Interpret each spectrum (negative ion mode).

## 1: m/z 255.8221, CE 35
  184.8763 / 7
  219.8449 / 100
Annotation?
Likely inorganic or metal-containing ion. Retention 5.6 min.

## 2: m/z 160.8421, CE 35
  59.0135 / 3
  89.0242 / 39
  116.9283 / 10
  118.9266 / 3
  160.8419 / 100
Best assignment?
Unknown. Retention 5.6 min.

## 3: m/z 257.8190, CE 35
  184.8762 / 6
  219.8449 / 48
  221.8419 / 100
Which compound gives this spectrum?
Likely inorganic or metal-containing ion. Retention 5.6 min.

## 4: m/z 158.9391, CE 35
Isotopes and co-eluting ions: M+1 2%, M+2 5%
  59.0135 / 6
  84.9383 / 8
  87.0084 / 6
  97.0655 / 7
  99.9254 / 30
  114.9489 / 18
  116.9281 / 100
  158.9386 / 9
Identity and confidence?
Likely inorganic or metal-containing ion. Retention 5.6 min.

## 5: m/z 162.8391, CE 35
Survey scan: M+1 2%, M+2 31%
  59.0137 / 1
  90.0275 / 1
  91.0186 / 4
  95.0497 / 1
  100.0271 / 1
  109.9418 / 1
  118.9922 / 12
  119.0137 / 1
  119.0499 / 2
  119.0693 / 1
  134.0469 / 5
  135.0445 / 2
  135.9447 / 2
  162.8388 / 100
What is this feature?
No annotation. Retention 5.6 min.

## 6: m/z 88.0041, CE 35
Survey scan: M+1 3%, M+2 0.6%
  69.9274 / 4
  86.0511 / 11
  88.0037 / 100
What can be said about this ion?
Tentative composition C2H2NO3-. Retention 5.6 min.

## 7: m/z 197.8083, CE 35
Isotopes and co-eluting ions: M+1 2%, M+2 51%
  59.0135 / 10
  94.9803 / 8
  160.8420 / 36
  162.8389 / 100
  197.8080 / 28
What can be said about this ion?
Likely inorganic or metal-containing ion. Retention 5.6 min.

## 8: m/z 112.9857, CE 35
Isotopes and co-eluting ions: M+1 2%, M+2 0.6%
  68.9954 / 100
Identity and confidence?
Likely Trifluoroacetic acid, O=C(O)C(F)(F)F (C2HF3O2, [M-H]-). Likely class: Carboxylic acids and derivatives. This scan alone may not settle the call. Retention 5.6 min.
Annotated peaks: 68.9954: CF3- loss of CO2
Ranked candidates for C2HF3O2 [M-H]-: 0.77 Trifluoroacetic acid, O=C(O)C(F)(F)F; 0.23 something else

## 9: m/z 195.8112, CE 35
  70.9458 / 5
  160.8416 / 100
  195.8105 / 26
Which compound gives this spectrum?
Likely inorganic or metal-containing ion. Retention 5.6 min.

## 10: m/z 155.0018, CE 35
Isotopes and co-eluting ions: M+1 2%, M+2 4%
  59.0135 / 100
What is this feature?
Tentative composition C3H7O5S-. The call may need more than this one scan. Retention 5.6 min.
Annotated peaks: 59.0135: C2H3O2- loss of CH4O3S
Ranked candidates for C3H8O5S [M-H]-: 0.45 LLQ, O=S(=O)(O)CC(O)CO; 0.03 2,2-dihydroxypropane-1-sulfonic acid, CC(O)(O)CS(=O)(=O)O; 0.52 something else

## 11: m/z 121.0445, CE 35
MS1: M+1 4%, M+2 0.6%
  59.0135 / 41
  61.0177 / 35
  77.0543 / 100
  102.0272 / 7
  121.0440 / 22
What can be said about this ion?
Precursor loses CO2 to 77.0543. Retention 5.6 min.

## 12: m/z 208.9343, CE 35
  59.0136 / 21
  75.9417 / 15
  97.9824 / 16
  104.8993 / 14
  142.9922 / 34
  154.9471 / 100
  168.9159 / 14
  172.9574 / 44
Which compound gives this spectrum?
Precursor loses HCl to 172.9574. Retention 5.6 min.

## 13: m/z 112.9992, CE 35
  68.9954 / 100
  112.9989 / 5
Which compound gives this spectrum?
Tentative composition C3HN2O3-. This scan alone may not settle the call. Much of the strong signal is not assigned to this ion. The spectrum may be mixed. Retention 5.6 min.

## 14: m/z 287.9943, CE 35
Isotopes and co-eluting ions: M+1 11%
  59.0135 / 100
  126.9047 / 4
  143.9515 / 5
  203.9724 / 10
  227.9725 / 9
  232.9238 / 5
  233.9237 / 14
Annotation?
Formula candidates: C8H8N3O5P2- 0.63. Top candidate: [M-H]- of C8H9N3O5P2. Under C8H8N3O5P2-: peaks explained: 227.9725 C6H4N3O3P2-, 203.9724 C4H4N3O3P2-, 59.0135 C2H3O2-. Retention 5.6 min.

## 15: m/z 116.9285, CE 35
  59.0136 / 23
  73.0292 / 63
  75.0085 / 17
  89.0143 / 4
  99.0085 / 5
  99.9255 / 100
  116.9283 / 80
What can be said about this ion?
Likely inorganic or metal-containing ion. This scan alone may not settle the call. The spectrum may be mixed. Retention 5.7 min.

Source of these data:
Organism: Homo sapiens
MS platform: Thermo Orbitrap Fusion Lumos Tribrid
Preparation in this study: Untargeted LC-MS on Orbitrap Fusion Lumos, HILIC and reversed-phase columns, each in positive and negative ionisation modes.
Clinical group: leukemia
Material: pre-infusion CD19 CAR-T cells
Method: HILIC negative mode
Run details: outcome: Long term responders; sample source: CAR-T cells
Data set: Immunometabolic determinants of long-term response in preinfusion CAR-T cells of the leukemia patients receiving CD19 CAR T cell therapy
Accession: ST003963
